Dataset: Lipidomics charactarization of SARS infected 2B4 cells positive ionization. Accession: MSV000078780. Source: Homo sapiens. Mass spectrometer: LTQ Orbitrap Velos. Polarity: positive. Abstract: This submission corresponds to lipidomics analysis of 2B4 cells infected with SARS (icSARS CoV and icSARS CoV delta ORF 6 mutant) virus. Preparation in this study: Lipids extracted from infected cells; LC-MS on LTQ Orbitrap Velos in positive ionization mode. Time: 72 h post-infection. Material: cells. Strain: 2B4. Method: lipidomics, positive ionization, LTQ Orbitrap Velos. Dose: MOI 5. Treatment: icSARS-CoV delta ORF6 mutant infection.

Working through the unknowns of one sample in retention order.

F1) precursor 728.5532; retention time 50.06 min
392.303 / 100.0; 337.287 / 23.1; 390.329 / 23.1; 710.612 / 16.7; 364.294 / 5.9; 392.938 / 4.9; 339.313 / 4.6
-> Best ion formula, uncertain: C41H79NO7P+. Class: Glycerophospholipids. A better scan would help confirm this.
Annotated peaks: 364.294 = C19H43NO3P+

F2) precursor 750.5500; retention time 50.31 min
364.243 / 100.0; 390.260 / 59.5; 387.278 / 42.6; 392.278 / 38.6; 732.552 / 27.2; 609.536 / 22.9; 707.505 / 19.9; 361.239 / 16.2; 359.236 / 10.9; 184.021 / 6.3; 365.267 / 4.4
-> Losses from the precursor: C2H8NO4P to 609.536. Candidate ion formulas, none certain: C43H76NO9+ (92% of fragment height). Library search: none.

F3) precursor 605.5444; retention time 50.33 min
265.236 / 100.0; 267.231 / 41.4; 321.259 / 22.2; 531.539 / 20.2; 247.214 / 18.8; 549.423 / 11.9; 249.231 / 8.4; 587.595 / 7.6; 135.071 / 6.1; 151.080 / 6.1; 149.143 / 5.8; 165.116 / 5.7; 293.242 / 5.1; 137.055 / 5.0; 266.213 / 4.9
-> Best ion formula, uncertain: C39H73O4+. A better scan would help confirm this.

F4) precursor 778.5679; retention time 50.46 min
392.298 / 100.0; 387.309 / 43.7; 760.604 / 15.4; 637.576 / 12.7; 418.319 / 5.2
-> Best ion formula, uncertain: C45H81NO7P+.

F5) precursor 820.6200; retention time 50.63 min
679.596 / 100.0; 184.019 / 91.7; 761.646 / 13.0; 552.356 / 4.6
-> Best ion formula, uncertain: C48H87NO7P+.

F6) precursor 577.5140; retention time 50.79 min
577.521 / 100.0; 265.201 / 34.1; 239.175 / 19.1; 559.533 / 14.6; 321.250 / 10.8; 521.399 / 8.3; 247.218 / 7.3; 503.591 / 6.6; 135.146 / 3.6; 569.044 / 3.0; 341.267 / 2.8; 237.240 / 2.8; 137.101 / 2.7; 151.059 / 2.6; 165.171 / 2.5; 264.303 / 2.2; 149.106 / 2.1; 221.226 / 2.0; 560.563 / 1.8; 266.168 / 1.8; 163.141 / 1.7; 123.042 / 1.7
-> Best ion formula, uncertain: C37H69O4+. A better scan would help confirm this.

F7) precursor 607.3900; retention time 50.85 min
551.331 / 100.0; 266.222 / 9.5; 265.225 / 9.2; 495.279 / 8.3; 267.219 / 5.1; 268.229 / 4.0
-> C38H56O4P+; most likely C38H55O4P as [M+H]+. No structure assigned. A better scan would help confirm this.
Annotated peaks: 551.331 = C34H48O4P+
Candidates for C38H55O4P [M+H]+, with the chance of each: 11% CC(C)(C)c1ccc(OP(=O)(Oc2ccc(C(C)(C)C)cc2C(C)(C)C)Oc2ccc(C(C)(C)C)cc2C(C)(C)C)cc1 (in silico); 5% (2-tert-butylphenyl) bis(2,4-ditert-butylphenyl) phosphate, CC(C)(C)c1ccc(OP(=O)(Oc2ccccc2C(C)(C)C)Oc2ccc(C(C)(C)C)cc2C(C)(C)C)c(C(C)(C)C)c1; 84% something else

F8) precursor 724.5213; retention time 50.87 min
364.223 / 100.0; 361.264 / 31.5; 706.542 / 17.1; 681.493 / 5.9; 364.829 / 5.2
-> Best ion formula, uncertain: C41H75NO7P+. A better scan would help confirm this.

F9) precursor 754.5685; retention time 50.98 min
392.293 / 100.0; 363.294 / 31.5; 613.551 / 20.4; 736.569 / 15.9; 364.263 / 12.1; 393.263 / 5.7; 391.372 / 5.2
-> Probably PE O-38:4, C43H80NO7P, as [M+H]+.
Annotated peaks: 736.569 = C43H79NO6P+; 613.551 = C41H73O3+

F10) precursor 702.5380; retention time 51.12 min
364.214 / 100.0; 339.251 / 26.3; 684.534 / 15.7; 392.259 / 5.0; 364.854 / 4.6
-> Best ion formula, uncertain: C39H77NO7P+. Class: Glycerophospholipids. A better scan would help confirm this.
Annotated peaks: 684.534 = C39H75NO6P+; 339.251 = C20H35O4+

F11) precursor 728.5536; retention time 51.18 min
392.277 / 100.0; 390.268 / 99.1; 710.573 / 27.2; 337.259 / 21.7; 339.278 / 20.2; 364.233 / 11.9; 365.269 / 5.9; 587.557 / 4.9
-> Best ion formula, uncertain: C41H79NO7P+. Class: Glycerophospholipids. A better scan would help confirm this.
Annotated peaks: 392.277 = C23H38NO4+; 365.269 = C22H37O4+

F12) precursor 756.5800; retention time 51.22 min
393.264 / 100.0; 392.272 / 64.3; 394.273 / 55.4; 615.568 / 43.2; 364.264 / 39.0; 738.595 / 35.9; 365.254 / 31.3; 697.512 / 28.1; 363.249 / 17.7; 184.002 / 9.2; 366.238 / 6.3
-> Losses from the precursor: C3H9N to 697.512, C2H8NO4P to 615.568. Candidate ion formulas, none certain: C43H83NO7P+ (86% of fragment height). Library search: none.

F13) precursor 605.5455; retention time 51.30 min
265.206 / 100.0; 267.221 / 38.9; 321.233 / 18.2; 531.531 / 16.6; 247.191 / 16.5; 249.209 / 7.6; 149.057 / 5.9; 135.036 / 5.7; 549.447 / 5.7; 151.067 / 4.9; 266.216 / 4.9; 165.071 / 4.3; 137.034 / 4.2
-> Ion formula C39H73O4+; adduct and structure open. A better scan would help confirm this.

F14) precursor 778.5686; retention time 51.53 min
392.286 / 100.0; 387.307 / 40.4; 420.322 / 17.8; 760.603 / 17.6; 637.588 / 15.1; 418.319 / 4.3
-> Best ion formula, uncertain: C45H81NO7P+.
Annotated peaks: 392.286 = C20H43NO4P+

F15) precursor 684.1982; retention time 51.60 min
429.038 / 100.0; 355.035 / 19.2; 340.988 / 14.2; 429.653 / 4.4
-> Likely siloxane background ion. A better scan would help confirm this.

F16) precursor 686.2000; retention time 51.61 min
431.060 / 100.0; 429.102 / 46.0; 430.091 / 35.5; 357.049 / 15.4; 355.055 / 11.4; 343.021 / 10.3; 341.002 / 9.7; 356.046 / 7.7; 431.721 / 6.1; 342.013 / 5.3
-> Likely siloxane background ion. A better scan would help confirm this.

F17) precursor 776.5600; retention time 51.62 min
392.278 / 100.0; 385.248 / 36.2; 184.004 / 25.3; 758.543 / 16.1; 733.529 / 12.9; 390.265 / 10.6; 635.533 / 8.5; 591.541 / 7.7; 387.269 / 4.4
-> Best ion formula, uncertain: C45H79NO7P+. A better scan would help confirm this.
Annotated peaks: 758.543 = C45H77NO6P+; 392.278 = C23H38NO4+; 390.265 = C23H36NO4+

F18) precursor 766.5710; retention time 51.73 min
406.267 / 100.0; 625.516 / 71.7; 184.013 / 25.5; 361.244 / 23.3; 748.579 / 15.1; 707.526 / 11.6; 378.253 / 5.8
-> Best ion formula, uncertain: C44H81NO7P+. A better scan would help confirm this.
Annotated peaks: 707.526 = C42H76O6P+

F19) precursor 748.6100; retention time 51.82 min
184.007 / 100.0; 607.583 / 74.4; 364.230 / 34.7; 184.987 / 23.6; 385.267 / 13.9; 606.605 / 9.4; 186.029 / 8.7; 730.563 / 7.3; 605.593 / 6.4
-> Best ion formula, uncertain: C42H87NO7P+. A better scan would help confirm this.

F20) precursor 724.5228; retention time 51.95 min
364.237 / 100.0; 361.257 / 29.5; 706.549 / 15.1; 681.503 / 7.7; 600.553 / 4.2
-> Best ion formula, uncertain: C41H75NO7P+. A better scan would help confirm this.

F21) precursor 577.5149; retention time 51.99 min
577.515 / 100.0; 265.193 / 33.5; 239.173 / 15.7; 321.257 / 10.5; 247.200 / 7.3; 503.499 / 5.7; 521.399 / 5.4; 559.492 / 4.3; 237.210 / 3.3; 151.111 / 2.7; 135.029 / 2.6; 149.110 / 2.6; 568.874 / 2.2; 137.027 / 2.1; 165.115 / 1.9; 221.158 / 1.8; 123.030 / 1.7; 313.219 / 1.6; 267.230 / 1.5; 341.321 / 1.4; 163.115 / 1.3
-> Best ion formula, uncertain: C37H69O4+. A better scan would help confirm this.

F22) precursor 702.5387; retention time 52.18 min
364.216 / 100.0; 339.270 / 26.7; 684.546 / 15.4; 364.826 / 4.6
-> Candidate ion formulas, none certain: C39H77NO7P+ (77% of fragment height). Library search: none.
